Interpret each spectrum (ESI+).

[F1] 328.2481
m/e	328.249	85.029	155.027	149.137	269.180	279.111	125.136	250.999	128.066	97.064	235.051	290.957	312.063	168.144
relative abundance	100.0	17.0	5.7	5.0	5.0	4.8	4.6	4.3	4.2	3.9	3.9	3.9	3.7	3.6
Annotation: Best ion formula, uncertain: C18H34NO4+. It comes off at 6.1 min.

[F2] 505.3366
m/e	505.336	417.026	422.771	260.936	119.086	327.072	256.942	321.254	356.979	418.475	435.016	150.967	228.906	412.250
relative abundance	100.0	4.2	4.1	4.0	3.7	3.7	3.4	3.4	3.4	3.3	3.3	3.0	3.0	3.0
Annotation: Best ion formula, uncertain: C24H50NaO9+. This ion alone may not settle the call. It comes off at 6.1 min.

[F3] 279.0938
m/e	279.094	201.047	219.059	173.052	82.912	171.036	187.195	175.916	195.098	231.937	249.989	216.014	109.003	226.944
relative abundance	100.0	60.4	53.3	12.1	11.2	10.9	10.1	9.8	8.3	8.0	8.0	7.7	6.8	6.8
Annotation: Tentatively Triphenylphosphine oxide, O=P(c1ccccc1)(c1ccccc1)c1ccccc1 (C18H15OP, [M+H]+). It comes off at 6.2 min.

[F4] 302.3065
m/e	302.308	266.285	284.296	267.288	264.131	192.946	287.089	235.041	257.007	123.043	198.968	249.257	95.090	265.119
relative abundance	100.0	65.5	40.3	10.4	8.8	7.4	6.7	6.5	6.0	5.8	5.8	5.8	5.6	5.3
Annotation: Likely formula C18H39NO2 ([M+H]+, ion C18H40NO2+). It comes off at 6.3 min.
Peaks: 249.257: C18H33+ (2 H2O + NH3 lost) | 266.285: C18H36N+ (2 H2O lost) | 284.296: C18H38NO+ (H2O lost) | 302.308: C18H40NO2+ precursor

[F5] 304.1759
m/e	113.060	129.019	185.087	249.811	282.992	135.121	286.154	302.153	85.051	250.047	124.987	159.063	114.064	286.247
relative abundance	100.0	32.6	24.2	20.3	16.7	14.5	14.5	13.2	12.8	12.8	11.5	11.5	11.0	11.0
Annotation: Best ion formula, uncertain: C14H26NO6+. It comes off at 6.3 min.

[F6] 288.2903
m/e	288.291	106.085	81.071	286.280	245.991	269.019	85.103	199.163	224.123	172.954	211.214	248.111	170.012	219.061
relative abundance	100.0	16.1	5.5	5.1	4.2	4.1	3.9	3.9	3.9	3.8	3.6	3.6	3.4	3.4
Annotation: The ion is C17H38NO2+. It comes off at 6.5 min.

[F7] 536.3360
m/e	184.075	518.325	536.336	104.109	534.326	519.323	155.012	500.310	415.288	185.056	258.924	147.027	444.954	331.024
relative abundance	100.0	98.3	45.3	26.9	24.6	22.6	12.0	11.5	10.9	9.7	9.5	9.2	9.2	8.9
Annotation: A weak lead: PC 18:1, C26H50NO8P, [M+H]+. It comes off at 6.7 min.
Peaks: 104.109: C5H14NO+ | 518.325: C26H49NO7P+ (H2O lost) | 536.336: C26H51NO8P+ precursor

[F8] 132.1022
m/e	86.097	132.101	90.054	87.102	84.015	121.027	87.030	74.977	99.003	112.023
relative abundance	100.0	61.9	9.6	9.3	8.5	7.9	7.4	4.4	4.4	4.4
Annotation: Likely formula C6H13NO2 ([M+H]+, ion C6H14NO2+). A better scan would help confirm this. It comes off at 6.8 min.
Chance of each structure for C6H13NO2 [M+H]+: 24% Isoleucine, CCC(C)C(N)C(=O)O | 4% Leucine, CC(C)CC(N)C(=O)O | 72% not listed
Peaks: 86.097: C5H12N+ (CH2O2 lost) | 90.054: C3H8NO2+ (C3H6 lost) | 132.101: C6H14NO2+ precursor

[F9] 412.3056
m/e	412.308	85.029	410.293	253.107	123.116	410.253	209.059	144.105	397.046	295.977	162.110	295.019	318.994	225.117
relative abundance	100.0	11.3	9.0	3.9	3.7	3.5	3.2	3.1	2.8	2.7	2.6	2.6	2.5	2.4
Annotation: Best ion formula, uncertain: C23H42NO5+. It comes off at 6.8 min.

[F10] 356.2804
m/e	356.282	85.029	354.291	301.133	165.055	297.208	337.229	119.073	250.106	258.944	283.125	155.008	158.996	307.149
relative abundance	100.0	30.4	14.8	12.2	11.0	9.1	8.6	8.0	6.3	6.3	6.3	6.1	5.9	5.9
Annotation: Best ion formula, uncertain: C20H38NO4+. It comes off at 7.0 min.

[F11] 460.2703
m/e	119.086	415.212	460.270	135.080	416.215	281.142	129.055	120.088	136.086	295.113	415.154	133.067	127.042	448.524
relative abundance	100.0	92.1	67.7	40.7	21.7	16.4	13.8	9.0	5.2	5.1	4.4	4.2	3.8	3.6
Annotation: Best ion formula, uncertain: C26H38NO6+. It comes off at 7.3 min.
Peaks: 119.086: C9H11+ | 129.055: C6H9O3+ | 135.080: C9H11O+ | 415.212: C24H31O6+ (C2H7N lost) | 460.270: C26H38NO6+ precursor

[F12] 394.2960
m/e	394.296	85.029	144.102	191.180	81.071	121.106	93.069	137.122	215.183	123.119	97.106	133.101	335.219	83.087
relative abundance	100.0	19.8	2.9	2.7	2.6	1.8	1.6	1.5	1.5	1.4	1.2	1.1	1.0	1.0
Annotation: Best ion formula, uncertain: C23H40NO4+. Likely class: Fatty Acyls. It comes off at 7.3 min.
Peaks: 81.071: C6H9+ | 83.087: C6H11+ | 85.029: C4H5O2+ | 93.069: C7H9+ | 133.101: C10H13+ | 144.102: C7H14NO2+ | 191.180: C14H23+ | 394.296: C23H40NO4+ precursor

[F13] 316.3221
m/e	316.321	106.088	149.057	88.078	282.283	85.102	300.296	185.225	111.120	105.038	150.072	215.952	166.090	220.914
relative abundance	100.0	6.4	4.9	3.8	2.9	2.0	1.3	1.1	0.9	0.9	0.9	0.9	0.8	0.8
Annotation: Best ion formula, uncertain: C19H42NO2+. It comes off at 7.4 min.

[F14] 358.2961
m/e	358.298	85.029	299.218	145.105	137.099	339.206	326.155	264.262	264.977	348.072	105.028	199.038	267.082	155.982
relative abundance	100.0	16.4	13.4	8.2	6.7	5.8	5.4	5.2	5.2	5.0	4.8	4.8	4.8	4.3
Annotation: Best ion formula, uncertain: C20H40NO4+. A better scan would help confirm this. It comes off at 7.4 min.

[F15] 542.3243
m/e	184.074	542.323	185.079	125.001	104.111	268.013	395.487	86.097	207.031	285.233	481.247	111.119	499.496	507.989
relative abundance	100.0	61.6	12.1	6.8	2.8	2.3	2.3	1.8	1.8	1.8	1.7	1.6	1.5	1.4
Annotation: Likely the lipid LPC 20:5 (C28H48NO7P, [M+H]+). It comes off at 7.5 min.
Peaks: 125.001: C2H6O4P+ | 184.074: C5H15NO4P+ | 542.323: C28H49NO7P+ precursor

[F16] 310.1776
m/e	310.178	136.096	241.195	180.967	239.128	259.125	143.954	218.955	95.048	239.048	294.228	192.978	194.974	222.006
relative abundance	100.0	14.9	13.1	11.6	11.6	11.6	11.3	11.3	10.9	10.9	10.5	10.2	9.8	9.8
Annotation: Best ion formula, uncertain: C18H25NNaO2+. This ion alone may not settle the call. It comes off at 7.5 min.

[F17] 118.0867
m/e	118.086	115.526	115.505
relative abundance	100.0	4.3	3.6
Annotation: The ion is C5H12NO2+. A better scan would help confirm this. It comes off at 7.5 min.

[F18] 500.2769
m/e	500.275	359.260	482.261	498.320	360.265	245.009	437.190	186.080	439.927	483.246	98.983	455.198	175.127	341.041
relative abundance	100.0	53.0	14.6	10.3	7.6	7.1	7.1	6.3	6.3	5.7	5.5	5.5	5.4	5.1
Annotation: Best ion formula, uncertain: C25H43NO7P+. It comes off at 7.6 min.

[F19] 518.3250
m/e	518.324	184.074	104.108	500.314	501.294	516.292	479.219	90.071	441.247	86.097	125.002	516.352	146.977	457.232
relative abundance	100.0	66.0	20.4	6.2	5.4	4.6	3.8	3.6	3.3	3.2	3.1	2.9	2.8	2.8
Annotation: A weak lead: LPC 18:3, C26H48NO7P, [M+H]+. It comes off at 7.6 min.
Peaks: 86.097: C5H12N+ | 104.108: C5H14NO+ | 125.002: C2H6O4P+ | 184.074: C5H15NO4P+ | 500.314: C26H47NO6P+ (H2O lost) | 518.324: C26H49NO7P+ precursor

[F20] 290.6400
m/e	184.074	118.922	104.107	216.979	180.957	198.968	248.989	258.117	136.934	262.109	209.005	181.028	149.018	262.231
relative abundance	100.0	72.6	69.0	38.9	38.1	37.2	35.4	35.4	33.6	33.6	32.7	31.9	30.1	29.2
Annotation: No confident match or formula. It comes off at 7.6 min.

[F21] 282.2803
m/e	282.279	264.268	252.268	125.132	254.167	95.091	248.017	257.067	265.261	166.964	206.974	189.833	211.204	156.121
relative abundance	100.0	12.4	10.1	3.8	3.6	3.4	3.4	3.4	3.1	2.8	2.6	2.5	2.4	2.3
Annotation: The ion is C18H36NO+. It comes off at 7.6 min.

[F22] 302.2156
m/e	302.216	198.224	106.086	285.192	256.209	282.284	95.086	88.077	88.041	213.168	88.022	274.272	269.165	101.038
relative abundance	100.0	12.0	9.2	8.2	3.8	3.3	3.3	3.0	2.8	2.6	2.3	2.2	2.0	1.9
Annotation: Best ion formula, uncertain: C16H32NO2S+. A better scan would help confirm this. It comes off at 7.8 min.

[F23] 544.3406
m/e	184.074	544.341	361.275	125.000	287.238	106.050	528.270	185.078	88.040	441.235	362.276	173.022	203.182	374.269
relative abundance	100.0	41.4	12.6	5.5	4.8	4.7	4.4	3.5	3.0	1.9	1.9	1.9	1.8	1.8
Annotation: Likely formula C28H50NO7P ([M+H]+, ion C28H51NO7P+). Likely class: Glycerophospholipids. It comes off at 7.9 min.
Peaks: 106.050: C3H8NO3+ | 125.000: C2H6O4P+ | 184.074: C5H15NO4P+ | 287.238: C20H31O+ | 361.275: C23H37O3+ | 544.341: C28H51NO7P+ precursor

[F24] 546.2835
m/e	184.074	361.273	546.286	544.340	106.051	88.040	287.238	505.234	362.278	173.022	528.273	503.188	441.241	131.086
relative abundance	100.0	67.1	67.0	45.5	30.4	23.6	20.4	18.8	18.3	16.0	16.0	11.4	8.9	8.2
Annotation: Likely the lipid LPS 20:4 (C26H44NO9P, [M+H]+). It comes off at 7.9 min.
Peaks: 88.040: C3H6NO2+ | 106.051: C3H8NO3+ | 131.086: C10H11+ | 173.022: C3H10O6P+ | 184.074: C5H15NO4P+ | 287.238: C20H31O+ | 361.273: C23H37O3+ | 441.241: C23H38O6P+ | 528.273: C26H43NO8P+ (H2O lost) | 546.286: C26H45NO9P+ precursor

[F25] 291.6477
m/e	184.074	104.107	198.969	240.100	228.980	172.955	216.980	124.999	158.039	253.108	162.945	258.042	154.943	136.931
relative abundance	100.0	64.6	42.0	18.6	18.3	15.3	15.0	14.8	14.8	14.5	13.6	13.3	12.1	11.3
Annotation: Unknown. It comes off at 8.0 min.

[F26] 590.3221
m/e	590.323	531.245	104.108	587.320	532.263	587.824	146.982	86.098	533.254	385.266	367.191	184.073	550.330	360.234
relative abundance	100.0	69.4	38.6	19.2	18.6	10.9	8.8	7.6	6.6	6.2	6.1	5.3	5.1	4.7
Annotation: Best ion formula, uncertain: C30H50NNaO7P+. A better scan would help confirm this. It comes off at 8.0 min.

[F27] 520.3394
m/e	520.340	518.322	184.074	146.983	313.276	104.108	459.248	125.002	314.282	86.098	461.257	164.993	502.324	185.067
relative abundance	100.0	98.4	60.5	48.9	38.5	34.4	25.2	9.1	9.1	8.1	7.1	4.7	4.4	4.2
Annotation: The ion is C26H51NO7P+. It comes off at 8.1 min.

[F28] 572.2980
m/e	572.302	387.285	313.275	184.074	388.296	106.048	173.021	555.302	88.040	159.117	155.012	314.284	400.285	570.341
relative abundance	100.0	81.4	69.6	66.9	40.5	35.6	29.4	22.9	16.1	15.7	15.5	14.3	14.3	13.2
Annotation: Best ion formula, uncertain: C26H48NNaO9P+. This ion alone may not settle the call. It comes off at 8.1 min.
Peaks: 88.040: C3H6NO2+ | 159.117: C12H15+ | 313.275: C19H37O3+ | 388.296: C19H44NNaO3P+ | 572.302: C26H48NNaO9P+ precursor

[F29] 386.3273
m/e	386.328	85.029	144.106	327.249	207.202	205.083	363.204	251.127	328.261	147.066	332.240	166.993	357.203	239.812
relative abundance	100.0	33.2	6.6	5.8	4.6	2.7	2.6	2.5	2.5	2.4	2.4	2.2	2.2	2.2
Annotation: Best ion formula, uncertain: C22H44NO4+. Likely class: Fatty Acyls. It comes off at 8.2 min.
Peaks: 85.029: C4H5O2+ | 147.066: C6H11O4+ | 386.328: C22H44NO4+ precursor

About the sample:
Species: Mus musculus
Acquired on: maXis
Treatment: poly I:C, Streptococcus
Material: placenta
Dataset: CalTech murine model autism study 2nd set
